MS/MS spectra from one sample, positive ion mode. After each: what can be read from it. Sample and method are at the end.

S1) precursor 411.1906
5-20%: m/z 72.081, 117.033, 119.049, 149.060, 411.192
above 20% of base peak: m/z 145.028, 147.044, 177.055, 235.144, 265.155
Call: [M+H]+ of C23H26N2O5, probably COc1cc(C=CC(=O)NCCCCNC(=O)C=Cc2ccc(O)cc2)ccc1O. Class: Cinnamic acids and derivatives. Estimated probability 0.73. Retention 147 s.
Structure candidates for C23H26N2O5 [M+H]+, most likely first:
COc1cc(C=CC(=O)NCCCCNC(=O)C=Cc2ccc(O)cc2)ccc1O (0.73)
Coumaroyl feruloylputrescine, COc1cc(C=CC(=O)N(CCCCN)C(=O)C=Cc2ccc(O)cc2)ccc1O (0.04)
none of these (0.23)
Peak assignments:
72.081 C4H10N+
117.033 C8H5O+
119.049 C8H7O+ from *C=Cc1ccc(O)cc1
145.028 C9H5O2+
147.044 C9H7O2+ coumaroyl acylium
149.060 C9H9O2+
177.055 C10H9O3+ feruloyl acylium
235.144 C13H19N2O2+ from *NCCCCNC(=O)C=Cc1ccc(O)cc1
265.155 C14H21N2O3+
411.192 C23H27N2O5+ precursor

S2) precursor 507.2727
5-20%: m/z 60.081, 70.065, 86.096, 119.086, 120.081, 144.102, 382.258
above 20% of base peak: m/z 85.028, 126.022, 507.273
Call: C23H43N2O8S+; most likely C23H42N2O8S as [M+H]+. No structure assigned. Estimated probability 0.76. Retention 146 s.
Structure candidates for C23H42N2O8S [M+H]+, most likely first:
C[N+](C)(C)CC(CC(=O)[O-])OC(=O)CCCCCCCC=CCCCC(=O)NCCS(=O)(=O)O (in silico) (0.11)
none of these (0.89)
Peak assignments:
60.081 C3H10N+
70.065 C4H8N+
85.028 C4H5O2+
86.096 C5H12N+
119.086 C9H11+
120.081 C8H10N+
126.022 C2H8NO3S+
144.102 C7H14NO2+
382.258 C21H36NO5+
507.273 C23H43N2O8S+ precursor

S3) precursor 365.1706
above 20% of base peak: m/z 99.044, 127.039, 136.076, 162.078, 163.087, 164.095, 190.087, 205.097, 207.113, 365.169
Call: Ion formula probably C18H25N2O6+. This ion alone may not settle the call. Estimated probability 0.87. Retention 152 s.
Peak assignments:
99.044 C5H7O2+
127.039 C6H7O3+
136.076 C8H10NO+
162.078 C9H10N2O+•
163.087 C9H11N2O+
164.095 C9H12N2O+•
190.087 C11H12NO2+
205.097 C11H13N2O2+
207.113 C11H15N2O2+
365.169 C18H25N2O6+ precursor

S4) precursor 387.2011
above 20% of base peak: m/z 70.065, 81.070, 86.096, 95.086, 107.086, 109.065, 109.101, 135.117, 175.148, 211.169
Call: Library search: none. No confident formula. Mass differences fit C6H8O6 to 211.169. Low-mass fragments fit 135.117 C10H15+, 109.101 C8H13+, 109.065 C7H9O+, 107.086 C8H11+, 95.086 C7H11+, 86.096 C5H12N+, 81.070 C6H9+, 70.065 C4H8N+. Commonly read as 86.096 (leucine or isoleucine immonium), 70.065 (proline immonium), though other structures fit. Retention 146 s.

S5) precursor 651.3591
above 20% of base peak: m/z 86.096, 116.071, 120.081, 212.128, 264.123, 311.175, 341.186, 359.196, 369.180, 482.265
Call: Ion formula probably C32H51N4O10+. Estimated probability 0.64. Retention 146 s.
Peak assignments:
86.096 C5H12N+
116.071 C5H10NO2+
120.081 C8H10N+
212.128 C11H18NO3+
264.123 C14H18NO4+
311.175 C19H23N2O2+
341.186 C20H25N2O3+
359.196 C20H27N2O4+
369.180 C21H25N2O4+
482.265 C29H38O6+•

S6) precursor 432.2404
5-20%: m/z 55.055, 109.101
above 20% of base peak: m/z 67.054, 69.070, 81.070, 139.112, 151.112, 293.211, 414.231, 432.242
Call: Ion formula probably C21H38NO6S+. This ion alone may not settle the call. Estimated probability 0.69. Retention 150 s.
Peak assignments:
55.055 C4H7+
67.054 C5H7+
69.070 C5H9+
81.070 C6H9+
109.101 C8H13+
139.112 C9H15O+
151.112 C10H15O+
293.211 C18H29O3+
414.231 C21H36NO5S+ (loss of H2O)
432.242 C21H38NO6S+ precursor

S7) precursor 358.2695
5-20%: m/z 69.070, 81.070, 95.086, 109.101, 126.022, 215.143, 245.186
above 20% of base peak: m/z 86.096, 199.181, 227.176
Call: C18H36N3O4+; most likely C18H35N3O4 as [M+H]+. No structure assigned. Estimated probability 0.91. Retention 148 s.
Structure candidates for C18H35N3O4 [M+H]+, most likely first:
Leu-leu-leu, CC(C)CC(N)C(=O)NC(CC(C)C)C(=O)NC(CC(C)C)C(=O)O (0.15)
Ile-Ile-Ile, CCC(C)C(N)C(=O)NC(C(=O)NC(C(=O)O)C(C)CC)C(C)CC (0.04)
none of these (0.81)
Peak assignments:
69.070 C5H9+
81.070 C6H9+
86.096 C5H12N+
95.086 C7H11+
109.101 C8H13+
199.181 C11H23N2O+
215.143 C15H19O+
227.176 C12H23N2O2+
245.186 C12H25N2O3+

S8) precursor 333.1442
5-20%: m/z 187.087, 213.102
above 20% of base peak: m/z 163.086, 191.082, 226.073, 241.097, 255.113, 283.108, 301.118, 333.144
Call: Likely metal adduct ion. Estimated probability 0.56. Retention 146 s.

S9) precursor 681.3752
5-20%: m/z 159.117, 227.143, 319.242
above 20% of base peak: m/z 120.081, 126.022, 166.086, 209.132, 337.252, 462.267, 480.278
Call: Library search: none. No confident formula. Low-mass fragments fit 159.117 C12H15+, 120.081 C8H10N+. Commonly read as 120.081 (phenylalanine immonium), though other structures fit. Retention 150 s.

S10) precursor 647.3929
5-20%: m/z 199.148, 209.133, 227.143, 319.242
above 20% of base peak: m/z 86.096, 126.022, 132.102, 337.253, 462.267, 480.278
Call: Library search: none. No confident formula. Low-mass fragments fit 132.102 C6H14NO2+, 86.096 C5H12N+. Commonly read as 86.096 (leucine or isoleucine immonium), though other structures fit. Retention 156 s.

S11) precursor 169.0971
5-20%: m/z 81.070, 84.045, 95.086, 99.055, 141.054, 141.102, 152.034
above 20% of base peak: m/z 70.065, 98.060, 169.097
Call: [M+H]+ of C8H12N2O2; best candidate, uncertain: Cyclo(-Ala-Pro), CC1N=C(O)C2CCCN2C1=O. Estimated probability 0.62. Retention 150 s.
Structure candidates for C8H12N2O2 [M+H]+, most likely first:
Cyclo(-Ala-Pro), CC1N=C(O)C2CCCN2C1=O (0.62)
3-methyl-6-prop-2-enylpiperazine-2,5-dione, C=CCC1NC(=O)C(C)NC1=O (0.03)
none of these (0.35)
Peak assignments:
70.065 C4H8N+ (loss of C4H5NO2)
81.070 C6H9+ (loss of C2H4N2O2)
84.045 C4H6NO+ (loss of C4H7NO)
95.086 C7H11+ (loss of CH2N2O2)
98.060 C5H8NO+ (loss of C3H5NO)
99.055 C4H7N2O+ (loss of C4H6O)
141.102 C7H13N2O+ (loss of CO)
169.097 C8H13N2O2+ precursor

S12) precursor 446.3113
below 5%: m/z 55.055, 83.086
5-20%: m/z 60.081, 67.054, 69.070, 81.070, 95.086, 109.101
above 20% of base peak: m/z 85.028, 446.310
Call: Probably CAR 16:1;O3, C23H43NO7, as [M+H]+. Estimated probability 0.84. Retention 156 s.
Peak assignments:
55.055 C4H7+
60.081 C3H10N+
67.054 C5H7+
69.070 C5H9+
81.070 C6H9+
83.086 C6H11+
85.028 C4H5O2+
95.086 C7H11+
109.101 C8H13+
446.310 C23H44NO7+ precursor

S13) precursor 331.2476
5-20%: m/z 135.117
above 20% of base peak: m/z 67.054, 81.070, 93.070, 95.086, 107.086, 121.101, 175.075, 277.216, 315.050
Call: C18H35O5+; most likely C18H34O5 as [M+H]+. No structure assigned. Estimated probability 0.95. Retention 153 s.
Structure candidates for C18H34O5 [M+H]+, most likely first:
9-hydroxy-9-(4-hydroxy-5-pentyloxolan-2-yl)nonanoic acid, CCCCCC1OC(C(O)CCCCCCCC(=O)O)CC1O (0.06)
none of these (0.94)
Peak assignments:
67.054 C5H7+
81.070 C6H9+
93.070 C7H9+
95.086 C7H11+
107.086 C8H11+
121.101 C9H13+
135.117 C10H15+
277.216 C18H29O2+ (loss of 3 H2O)

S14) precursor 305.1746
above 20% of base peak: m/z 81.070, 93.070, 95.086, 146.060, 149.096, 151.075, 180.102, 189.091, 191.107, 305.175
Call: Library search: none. No confident formula. Low-mass fragments fit 149.096 C10H13O+, 95.086 C7H11+, 93.070 C7H9+, 81.070 C6H9+. Retention 151 s.

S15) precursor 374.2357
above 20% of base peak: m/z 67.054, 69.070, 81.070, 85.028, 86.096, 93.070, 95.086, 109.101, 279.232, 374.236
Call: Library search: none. Candidate ion formulas, none certain: C19H36NO4S+ (100% of fragment height). If right, neutral C19H35NO4S, [M+H]+. Under C19H36NO4S+: assigned ions: 279.232 C18H31O2+, 109.101 C8H13+, 95.086 C7H11+, 93.070 C7H9+, 86.096 C5H12N+, 85.028 C4H5O2+, 81.070 C6H9+, 69.070 C5H9+, 67.054 C5H7+. Retention 152 s.

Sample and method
Sample origin: Mus musculus
MS platform: Q Exactive
Sample: time: 89 days post infection; method: C8 reverse phase, positive mode, Q Exactive ddMS2; material: small intestine contents; treatment: uninfected control
Study: Mice GIMap Small-Intestine Positive
